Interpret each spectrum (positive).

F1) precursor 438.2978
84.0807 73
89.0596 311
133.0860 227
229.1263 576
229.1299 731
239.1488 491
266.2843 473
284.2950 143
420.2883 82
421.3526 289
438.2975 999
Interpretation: Ion formula probably C21H45NO6P+. Energy setting: 30.

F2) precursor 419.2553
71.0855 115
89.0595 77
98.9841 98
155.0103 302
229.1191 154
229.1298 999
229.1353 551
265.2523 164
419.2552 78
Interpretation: Ion formula probably C21H40O6P+. Energy setting: 30.
Structure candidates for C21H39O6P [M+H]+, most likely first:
- CPA(18:1(9Z)/0:0), CCCCCCCCC=CCCCCCCCC(=O)OCC1COP(=O)(O)O1 46%
- not listed 54%
Peaks:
- 419.2552: C21H40O6P+ precursor
- 265.2523: C18H33O+
- 155.0103: C3H8O5P+
- 98.9841: H4O4P+
- 71.0855: C5H11+

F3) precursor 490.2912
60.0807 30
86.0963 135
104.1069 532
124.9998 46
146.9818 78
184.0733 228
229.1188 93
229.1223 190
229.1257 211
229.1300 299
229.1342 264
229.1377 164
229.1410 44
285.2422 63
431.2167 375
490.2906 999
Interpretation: A weak lead: LPC 14:0, C22H46NO7P, [M+Na]+. Energy setting: 30.
Peaks:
- 490.2906: C22H46NNaO7P+ precursor
- 431.2167: C19H37NaO7P+ (C3H9N lost)
- 285.2422: C17H33O3+
- 146.9818: C2H5NaO4P+
- 104.1069: C5H14NO+
- 86.0963: C5H12N+
- 60.0807: C3H10N+

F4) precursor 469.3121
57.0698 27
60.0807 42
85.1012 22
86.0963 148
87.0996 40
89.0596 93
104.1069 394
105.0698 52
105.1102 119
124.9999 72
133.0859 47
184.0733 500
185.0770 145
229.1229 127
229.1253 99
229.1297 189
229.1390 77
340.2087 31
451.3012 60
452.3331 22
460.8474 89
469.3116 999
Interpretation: Ion formula C22H47NO7P+; adduct and structure open. What was isolated is the M+1 isotope of that ion. Energy setting: 30.

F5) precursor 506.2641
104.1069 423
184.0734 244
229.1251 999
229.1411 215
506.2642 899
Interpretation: Ion formula C22H46KNO7P+; adduct and structure open. This ion alone may not settle the call. Energy setting: 30.

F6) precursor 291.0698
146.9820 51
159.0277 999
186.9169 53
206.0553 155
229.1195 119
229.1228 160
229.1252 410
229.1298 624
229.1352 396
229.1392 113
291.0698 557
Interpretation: Ion formula probably C10H12N4NaO5+. This ion alone may not settle the call. Some main peaks are unassigned, so the spectrum may be mixed. Energy setting: 30.

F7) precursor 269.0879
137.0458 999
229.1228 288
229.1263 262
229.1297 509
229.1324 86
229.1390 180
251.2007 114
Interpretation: C10H13N4O5+; most likely C10H12N4O5 as [M+H]+. No structure assigned. Some main peaks are unassigned, so the spectrum may be mixed. Energy setting: 30.

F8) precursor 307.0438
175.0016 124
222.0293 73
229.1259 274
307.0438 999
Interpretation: Ion formula probably C10H12KN4O5+. This ion alone may not settle the call. Energy setting: 30.

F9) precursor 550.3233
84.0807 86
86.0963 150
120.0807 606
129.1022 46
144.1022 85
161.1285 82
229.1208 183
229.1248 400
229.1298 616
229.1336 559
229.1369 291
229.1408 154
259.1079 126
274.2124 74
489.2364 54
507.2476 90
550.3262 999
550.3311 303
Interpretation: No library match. No confident formula. Fragments with one fitting formula: 161.1285 C7H17N2O2+, 144.1022 C7H14NO2+, 129.1022 C6H13N2O+, 120.0807 C8H10N+, 86.0963 C5H12N+, 84.0807 C5H10N+. Commonly read as 120.0807 (phenylalanine immonium), 86.0963 (leucine or isoleucine immonium), though other structures fit. Energy setting: 30.

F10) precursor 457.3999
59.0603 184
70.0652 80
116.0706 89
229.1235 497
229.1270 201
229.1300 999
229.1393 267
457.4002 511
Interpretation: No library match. No confident formula. Fragments with one fitting formula: 116.0706 C5H10NO2+, 70.0652 C4H8N+, 59.0603 C2H7N2+. Energy setting: 30.

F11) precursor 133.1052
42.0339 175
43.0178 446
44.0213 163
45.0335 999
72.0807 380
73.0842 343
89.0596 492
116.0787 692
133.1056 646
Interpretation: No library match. No confident formula. Neutral losses: NH3 to 116.0787, C2H4O2 to 73.0842. Energy setting: 30.

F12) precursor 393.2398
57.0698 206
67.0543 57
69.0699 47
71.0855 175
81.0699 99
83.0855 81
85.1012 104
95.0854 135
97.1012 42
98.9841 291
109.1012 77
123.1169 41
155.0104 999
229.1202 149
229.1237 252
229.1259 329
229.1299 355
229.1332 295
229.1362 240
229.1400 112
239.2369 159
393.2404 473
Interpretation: Ion formula C19H38O6P+; adduct and structure open. Energy setting: 30.
Peaks:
- 393.2404: C19H38O6P+ precursor
- 239.2369: C16H31O+
- 155.0104: C3H8O5P+
- 123.1169: C9H15+
- 109.1012: C8H13+
- 98.9841: H4O4P+
- 97.1012: C7H13+
- 95.0854: C7H11+
- 85.1012: C6H13+
- 83.0855: C6H11+
- 81.0699: C6H9+
- 71.0855: C5H11+
- 69.0699: C5H9+
- 67.0543: C5H7+
- 57.0698: C4H9+

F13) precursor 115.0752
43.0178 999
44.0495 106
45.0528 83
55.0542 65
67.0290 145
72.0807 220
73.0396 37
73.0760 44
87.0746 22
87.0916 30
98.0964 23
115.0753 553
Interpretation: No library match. No confident formula. Fragments with one fitting formula: 55.0542 C4H7+, 44.0495 C2H6N+, 43.0178 C2H3O+. Energy setting: 30.

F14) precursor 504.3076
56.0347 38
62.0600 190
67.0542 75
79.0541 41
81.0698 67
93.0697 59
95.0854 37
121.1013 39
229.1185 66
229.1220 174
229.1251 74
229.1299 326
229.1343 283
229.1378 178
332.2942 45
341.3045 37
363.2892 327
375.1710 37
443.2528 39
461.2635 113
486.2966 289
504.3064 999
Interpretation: Probably LPE 20:3, C25H46NO7P, as [M+H]+. Energy setting: 30.
Peaks:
- 504.3064: C25H47NO7P+ precursor
- 486.2966: C25H45NO6P+ (H2O lost)
- 363.2892: C23H39O3+
- 341.3045: C21H41O3+
- 332.2942: C22H38NO+
- 121.1013: C9H13+
- 95.0854: C7H11+
- 93.0697: C7H9+
- 81.0698: C6H9+
- 79.0541: C6H7+
- 67.0542: C5H7+
- 62.0600: C2H8NO+

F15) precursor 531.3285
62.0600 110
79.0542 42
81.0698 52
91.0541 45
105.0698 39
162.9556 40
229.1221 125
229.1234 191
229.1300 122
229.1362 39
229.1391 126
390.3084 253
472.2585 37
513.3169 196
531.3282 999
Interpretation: Ion formula C27H49NO7P+; adduct and structure open. Likely class: Glycerophospholipids. What was isolated is the M+1 isotope of that ion. Energy setting: 30.

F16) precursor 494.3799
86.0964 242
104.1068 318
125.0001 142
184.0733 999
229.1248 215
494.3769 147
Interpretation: Ion formula probably C25H54N2O5P+. What was isolated is the M+1 isotope of that ion. Energy setting: 30.

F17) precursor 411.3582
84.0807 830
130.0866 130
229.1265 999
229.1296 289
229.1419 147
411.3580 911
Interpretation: Ion formula probably C24H47N2O3+. Energy setting: 30.

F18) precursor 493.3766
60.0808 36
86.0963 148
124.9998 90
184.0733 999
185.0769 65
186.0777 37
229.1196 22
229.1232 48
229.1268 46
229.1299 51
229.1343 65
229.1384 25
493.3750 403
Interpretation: Ion formula probably C25H54N2O5P+. Energy setting: 30.
Structure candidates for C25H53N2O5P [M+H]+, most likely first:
- CCCCCCCCCCCCCCCCCC(=O)NCCOP(=O)([O-])OCC[N+](C)(C)C 26%
- CCCCCCCCCCCCCC(=O)NC(CCCC)COP(=O)([O-])OCC[N+](C)(C)C 10%
- not listed 64%
Peaks:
- 493.3750: C25H54N2O5P+ precursor
- 184.0733: C5H15NO4P+
- 124.9998: C2H6O4P+
- 86.0963: C5H12N+

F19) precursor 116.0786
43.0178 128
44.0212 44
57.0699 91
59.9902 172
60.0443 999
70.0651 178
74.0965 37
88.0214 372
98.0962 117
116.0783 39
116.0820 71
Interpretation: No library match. No confident formula. Energy setting: 30.

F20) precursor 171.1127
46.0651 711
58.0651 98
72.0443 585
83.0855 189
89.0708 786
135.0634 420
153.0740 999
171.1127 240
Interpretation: C8H15N2O2+; most likely C8H14N2O2 as [M+H]+. No structure assigned. Energy setting: 30.
Structure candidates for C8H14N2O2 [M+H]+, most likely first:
- 3-acetamido-N-cyclopropylpropanamide, CC(=O)NCCC(=O)NC1CC1 18%
- not listed 82%
Peaks:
- 171.1127: C8H15N2O2+ precursor
- 89.0708: C3H9N2O+ (C5H6O lost)
- 83.0855: C6H11+ (C2H4N2O2 lost)
- 72.0443: C3H6NO+ (C5H9NO lost)
- 58.0651: C3H8N+
- 46.0651: C2H8N+

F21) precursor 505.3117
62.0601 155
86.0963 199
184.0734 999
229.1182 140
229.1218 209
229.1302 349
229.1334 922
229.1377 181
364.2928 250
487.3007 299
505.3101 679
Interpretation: Ion formula probably C25H47NO7P+. What was isolated is the M+1 isotope of that ion. Energy setting: 30.

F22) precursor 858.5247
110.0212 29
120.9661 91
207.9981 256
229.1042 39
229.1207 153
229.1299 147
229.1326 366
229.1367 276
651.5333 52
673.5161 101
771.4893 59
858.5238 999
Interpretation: Probably PS 40:6, C46H78NO10P, as [M+Na]+. Energy setting: 30.
Peaks:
- 858.5238: C46H78NNaO10P+ precursor
- 229.1042: C9H18NaO5+
- 207.9981: C3H8NNaO6P+
- 110.0212: C3H5NNaO2+
